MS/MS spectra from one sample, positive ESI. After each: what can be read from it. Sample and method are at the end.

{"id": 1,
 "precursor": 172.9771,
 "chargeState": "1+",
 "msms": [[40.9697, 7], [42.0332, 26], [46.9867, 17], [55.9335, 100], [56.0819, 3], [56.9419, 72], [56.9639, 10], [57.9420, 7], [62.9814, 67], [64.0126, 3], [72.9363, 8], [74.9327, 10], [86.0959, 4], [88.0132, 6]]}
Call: Reads as inorganic or metal-containing ion. Eluted at 24 s.

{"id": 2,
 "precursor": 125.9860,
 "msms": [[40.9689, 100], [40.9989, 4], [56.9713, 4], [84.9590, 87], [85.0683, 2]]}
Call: Reads as inorganic or metal-containing ion. A better scan would help confirm this. Eluted at 25 s.

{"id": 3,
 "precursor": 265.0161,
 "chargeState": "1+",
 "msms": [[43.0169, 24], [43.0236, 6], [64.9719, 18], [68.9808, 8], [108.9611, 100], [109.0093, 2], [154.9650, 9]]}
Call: Reads as inorganic or metal-containing ion. Eluted at 26 s.

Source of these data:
Sample origin: Thapsia garganica
Preparation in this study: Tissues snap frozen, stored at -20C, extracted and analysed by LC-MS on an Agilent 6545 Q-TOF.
Title: Thapsia Chemical Defense
